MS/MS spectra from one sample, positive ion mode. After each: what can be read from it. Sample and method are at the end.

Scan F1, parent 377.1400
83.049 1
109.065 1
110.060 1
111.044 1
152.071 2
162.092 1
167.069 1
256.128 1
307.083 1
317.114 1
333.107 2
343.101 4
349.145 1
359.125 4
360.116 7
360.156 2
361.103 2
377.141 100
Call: Precursor loses CO to 349.145. Fragments with one fitting formula: 109.065 C7H9O+, 83.049 C5H7O+. Eluted at 1.2 min.

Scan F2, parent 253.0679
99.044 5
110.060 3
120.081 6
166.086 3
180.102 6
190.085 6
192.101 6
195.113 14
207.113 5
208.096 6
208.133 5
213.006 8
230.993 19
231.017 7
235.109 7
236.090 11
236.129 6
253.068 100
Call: Not annotated. Eluted at 1.1 min.

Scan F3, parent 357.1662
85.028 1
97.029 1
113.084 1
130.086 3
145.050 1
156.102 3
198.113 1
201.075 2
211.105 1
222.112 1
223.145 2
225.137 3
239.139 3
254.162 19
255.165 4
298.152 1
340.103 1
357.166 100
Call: Fragments with one fitting formula: 97.029 C5H5O2+, 85.028 C4H5O2+. Candidate ion formulas, none certain: C16H25N2O7+ (score 0.11, explains 86%). Eluted at 1.0 min.

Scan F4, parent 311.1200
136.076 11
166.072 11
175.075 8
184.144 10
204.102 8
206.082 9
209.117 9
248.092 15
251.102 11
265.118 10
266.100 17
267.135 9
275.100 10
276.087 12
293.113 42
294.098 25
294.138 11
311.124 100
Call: Precursor loses 2 H2O to 275.100. Eluted at 1.0 min.

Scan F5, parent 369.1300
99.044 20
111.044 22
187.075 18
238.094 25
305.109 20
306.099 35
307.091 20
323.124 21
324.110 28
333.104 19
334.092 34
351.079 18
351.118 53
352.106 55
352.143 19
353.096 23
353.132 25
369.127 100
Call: Precursor loses CH3NO to 324.110, CH2O2 to 323.124. Candidate ion formulas, none certain: C17H25N2O3S2+ (score 0.50, explains 68%). Top candidate: [M+H]+ of C17H24N2O3S2. If C17H25N2O3S2+: peaks explained: 352.106 C17H22NO3S2+, 351.118 C17H23N2O2S2+, 334.092 C17H20NO2S2+, 324.110 C16H22NO2S2+, 323.124 C16H23N2OS2+, 306.099 C16H20NOS2+, 238.094 C9H20NO2S2+, 187.075 C12H11O2+, 111.044 C6H7O2+, 99.044 C5H7O2+. Eluted at 1.0 min.

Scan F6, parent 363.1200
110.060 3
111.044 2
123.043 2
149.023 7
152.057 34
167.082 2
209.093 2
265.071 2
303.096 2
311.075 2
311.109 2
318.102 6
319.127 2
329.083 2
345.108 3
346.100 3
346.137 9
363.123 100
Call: No annotation. Eluted at 1.1 min.

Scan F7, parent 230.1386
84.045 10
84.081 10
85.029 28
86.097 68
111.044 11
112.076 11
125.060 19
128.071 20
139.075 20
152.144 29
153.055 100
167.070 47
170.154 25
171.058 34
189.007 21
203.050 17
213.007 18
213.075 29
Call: Best ion formula, uncertain: C11H20NO4+. This spectrum alone may not be enough to confirm it. Eluted at 1.1 min.
Peaks: 84.045 C4H6NO+; 84.081 C5H10N+; 85.029 C4H5O2+; 86.097 C5H12N+; 111.044 C6H7O2+; 112.076 C6H10NO+; 125.060 C7H9O2+; 128.071 C6H10NO2+; 139.075 C8H11O2+ (C3H9NO2 lost); 152.144 C10H18N+ (CH2O4 lost); 153.055 C8H9O3+ (C3H11NO lost); 167.070 C9H11O3+ (C2H9NO lost)
Possible structures for C11H19NO4 [M+H]+ (probability): 3-methyl-2-(5-oxohexanoylamino)butanoic acid, CC(=O)CCCC(=O)NC(C(=O)O)C(C)C 19%; 4-methyl-2-(4-oxopentanoylamino)pentanoic acid, CC(=O)CCC(=O)NC(CC(C)C)C(=O)O 3%; CCC(C)C(=O)C(=O)NC(C(=O)O)C(C)C (in silico) 3%; none of these 75%

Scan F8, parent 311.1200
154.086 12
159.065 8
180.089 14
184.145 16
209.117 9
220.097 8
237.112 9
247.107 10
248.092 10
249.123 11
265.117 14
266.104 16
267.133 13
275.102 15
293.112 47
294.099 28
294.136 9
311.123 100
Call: No confident match or formula. Eluted at 1.1 min.

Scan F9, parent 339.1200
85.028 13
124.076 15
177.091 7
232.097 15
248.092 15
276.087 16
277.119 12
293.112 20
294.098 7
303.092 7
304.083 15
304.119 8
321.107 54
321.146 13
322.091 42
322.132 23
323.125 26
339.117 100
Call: Precursor loses H2O + NH3 to 304.083, CH3NO to 294.098. Candidate ion formulas, none certain: C15H19N2O7+ (score 0.52, explains 82%). Top candidate: [M+H]+ of C15H18N2O7. If C15H19N2O7+: main product ions: 322.091 C15H16NO7+, 321.107 C15H17N2O6+, 304.083 C15H14NO6+, 294.098 C14H16NO6+, 293.112 C14H17N2O5+, 277.119 C14H17N2O4+, 276.087 C14H14NO5+, 248.092 C13H14NO4+, 232.097 C13H14NO3+, 177.091 C11H13O2+, 124.076 C7H10NO+, 85.028 C4H5O2+. Eluted at 1.1 min.

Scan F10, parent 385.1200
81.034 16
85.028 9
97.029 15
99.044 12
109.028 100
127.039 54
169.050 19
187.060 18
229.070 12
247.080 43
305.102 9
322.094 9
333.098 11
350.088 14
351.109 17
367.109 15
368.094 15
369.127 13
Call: Precursor loses NH3 to 368.094, H2O to 367.109. Fragments with one fitting formula: 85.028 C4H5O2+, 81.034 C5H5O+. Candidate ion formulas, none certain: C18H22N2NaO4S+ (score 0.11, explains 87%). Eluted at 1.1 min.

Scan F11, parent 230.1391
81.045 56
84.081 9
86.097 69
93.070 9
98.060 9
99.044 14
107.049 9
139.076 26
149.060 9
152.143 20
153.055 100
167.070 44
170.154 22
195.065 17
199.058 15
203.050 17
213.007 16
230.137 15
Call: Precursor loses C3H9NO2 to 139.076. Fragments with one fitting formula: 152.143 C10H18N+, 93.070 C7H9+, 86.097 C5H12N+, 84.081 C5H10N+, 81.045 C4H5N2+. Eluted at 1.0 min.

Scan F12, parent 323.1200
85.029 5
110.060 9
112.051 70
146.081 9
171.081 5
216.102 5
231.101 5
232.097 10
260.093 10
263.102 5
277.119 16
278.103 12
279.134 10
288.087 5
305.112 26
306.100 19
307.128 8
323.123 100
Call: Fragments with one fitting formula: 146.081 C6H12NO3+, 85.029 C4H5O2+. Eluted at 1.0 min.

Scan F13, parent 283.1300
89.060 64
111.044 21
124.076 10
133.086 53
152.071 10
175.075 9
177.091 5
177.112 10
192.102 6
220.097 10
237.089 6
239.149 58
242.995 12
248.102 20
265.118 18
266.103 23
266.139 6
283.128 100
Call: Best ion formula, uncertain: C13H19N2O5+. Eluted at 1.1 min.
Peaks: 89.060 C4H9O2+; 111.044 C6H7O2+; 124.076 C7H10NO+; 133.086 C6H13O3+; 152.071 C8H10NO2+; 175.075 C11H11O2+; 177.091 C11H13O2+; 192.102 C11H14NO2+ (C2H5NO3 lost); 220.097 C12H14NO3+ (CH5NO2 lost); 265.118 C13H17N2O4+ (H2O lost); 266.103 C13H16NO5+ (NH3 lost); 283.128 precursor

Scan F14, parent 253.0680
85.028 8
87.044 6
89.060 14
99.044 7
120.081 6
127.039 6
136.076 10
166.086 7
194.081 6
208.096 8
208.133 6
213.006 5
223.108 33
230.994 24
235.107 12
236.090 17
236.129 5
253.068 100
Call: Fragments with one fitting formula: 89.060 C4H9O2+, 87.044 C4H7O2+, 85.028 C4H5O2+. Eluted at 1.0 min.

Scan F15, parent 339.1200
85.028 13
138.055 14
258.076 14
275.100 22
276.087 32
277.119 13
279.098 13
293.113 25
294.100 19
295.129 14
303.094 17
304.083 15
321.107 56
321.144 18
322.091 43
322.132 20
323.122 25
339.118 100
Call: Best ion formula, uncertain: C15H19N2O7+. This scan alone may not settle the call. Eluted at 1.0 min.
Peaks: 85.028 C4H5O2+; 138.055 C7H8NO2+; 258.076 C14H12NO4+ (CH7NO3 lost); 275.100 C11H17NO7+•; 276.087 C14H14NO5+ (CH5NO2 lost); 277.119 C14H17N2O4+ (CH2O3 lost); 279.098 C13H15N2O5+ (C2H4O2 lost); 293.113 C14H17N2O5+ (CH2O2 lost); 295.129 C14H19N2O5+ (CO2 lost); 304.083 C15H14NO6+ (H2O + NH3 lost); 321.107 C15H17N2O6+ (H2O lost); 322.091 C15H16NO7+ (NH3 lost); 339.118 precursor

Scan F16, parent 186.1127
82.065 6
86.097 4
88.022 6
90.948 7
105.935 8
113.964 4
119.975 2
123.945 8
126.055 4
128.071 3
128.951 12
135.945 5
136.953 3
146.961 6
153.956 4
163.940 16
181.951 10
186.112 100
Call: Ion C9H16NO3+, likely [M+H]+ of C9H15NO3; structure open. Eluted at 1.1 min.

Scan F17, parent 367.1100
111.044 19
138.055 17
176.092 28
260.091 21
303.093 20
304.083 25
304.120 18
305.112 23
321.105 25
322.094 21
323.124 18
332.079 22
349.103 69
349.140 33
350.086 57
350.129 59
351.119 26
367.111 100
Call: Likely metal adduct ion. Eluted at 1.0 min.

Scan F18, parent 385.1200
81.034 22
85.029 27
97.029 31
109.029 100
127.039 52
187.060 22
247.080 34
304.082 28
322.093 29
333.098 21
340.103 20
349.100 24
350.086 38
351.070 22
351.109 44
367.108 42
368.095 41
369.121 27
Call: Precursor loses NH3 to 368.095, 2 H2O to 349.100. Fragments with one fitting formula: 85.029 C4H5O2+, 81.034 C5H5O+. Candidate ion formulas, none certain: C20H18FN2O5+ (score 0.42, explains 69%). Eluted at 1.1 min.

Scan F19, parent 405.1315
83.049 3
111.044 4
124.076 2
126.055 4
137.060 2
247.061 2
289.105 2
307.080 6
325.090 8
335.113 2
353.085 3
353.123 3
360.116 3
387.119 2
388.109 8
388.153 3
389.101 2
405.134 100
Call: Unknown. Eluted at 1.2 min.

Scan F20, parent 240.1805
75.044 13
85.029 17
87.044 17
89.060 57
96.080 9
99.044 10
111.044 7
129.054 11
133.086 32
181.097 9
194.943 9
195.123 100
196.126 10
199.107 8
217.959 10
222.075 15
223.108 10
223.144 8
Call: Ion C10H26NO5+, likely [M+NH4]+ of C10H22O5; structure open. Eluted at 1.1 min.
Peaks: 75.044 C3H7O2+; 85.029 C4H5O2+; 87.044 C4H7O2+; 89.060 C4H9O2+; 99.044 C5H7O2+; 111.044 C6H7O2+; 129.054 C6H9O3+; 195.123 C8H19O5+ (C2H7N lost)
Possible structures for C10H22O5 [M+NH4]+ (probability): 3,6,9,12-Tetraoxatetradecan-1-ol, CCOCCOCCOCCOCCO 43%; none of these 57%

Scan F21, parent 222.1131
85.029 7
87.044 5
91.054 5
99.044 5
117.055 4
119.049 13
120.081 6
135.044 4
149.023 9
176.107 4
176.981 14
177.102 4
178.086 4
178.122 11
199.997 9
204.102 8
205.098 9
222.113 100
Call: Ion C12H16NO3+, likely [M+H]+ of C12H15NO3; structure open. Eluted at 1.0 min.
Peaks: 85.029 C4H5O2+; 87.044 C4H7O2+; 91.054 C7H7+; 99.044 C5H7O2+; 117.055 C5H9O3+; 119.049 C8H7O+; 120.081 C8H10N+; 135.044 C8H7O2+ (C4H9NO lost); 149.023 C8H5O3+ (C4H11N lost); 176.107 C11H14NO+ (CH2O2 lost); 178.086 C10H12NO2+ (C2H4O lost); 178.122 C11H16NO+ (CO2 lost); 204.102 C12H14NO2+ (H2O lost); 222.113 precursor

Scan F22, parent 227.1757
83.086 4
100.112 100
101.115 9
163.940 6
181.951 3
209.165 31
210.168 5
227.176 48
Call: Ion C12H23N2O2+, likely [M+H]+ of C12H22N2O2; structure open. Eluted at 1.1 min.
Peaks: 83.086 C6H11+; 100.112 C6H14N+; 209.165 C12H21N2O+ (H2O lost); 227.176 precursor
Possible structures for C12H22N2O2 [M+H]+ (probability): 1,8-diazacyclotetradecane-2,7-dione, O=C1CCCCC(=O)NCCCCCCN1 37%; none of these 63%

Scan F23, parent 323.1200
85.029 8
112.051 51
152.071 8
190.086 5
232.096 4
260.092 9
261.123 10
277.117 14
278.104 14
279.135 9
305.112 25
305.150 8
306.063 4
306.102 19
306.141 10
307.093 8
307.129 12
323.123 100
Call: Likely metal adduct ion. Eluted at 1.1 min.

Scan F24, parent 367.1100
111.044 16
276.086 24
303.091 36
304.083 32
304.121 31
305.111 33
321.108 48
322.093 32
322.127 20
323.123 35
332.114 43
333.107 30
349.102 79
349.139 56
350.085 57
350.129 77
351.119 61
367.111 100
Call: Likely metal adduct ion. Eluted at 1.1 min.

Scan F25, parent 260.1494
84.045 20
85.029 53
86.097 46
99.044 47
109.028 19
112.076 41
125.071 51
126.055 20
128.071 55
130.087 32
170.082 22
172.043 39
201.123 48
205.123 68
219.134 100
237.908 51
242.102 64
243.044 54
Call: Best ion formula, uncertain: C12H22NO5+. This spectrum alone may not be enough to confirm it. Eluted at 1.1 min.

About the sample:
Source given for the study: environmental samples
Acquired on: Q Exactive
Preparation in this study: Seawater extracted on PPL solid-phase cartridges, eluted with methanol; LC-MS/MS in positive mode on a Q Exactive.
Method: positive mode
Extract: PPL solid-phase extraction
Material: seawater dissolved organic matter
Data set: Marine DOM Hawaii K-Bay Survey
Repository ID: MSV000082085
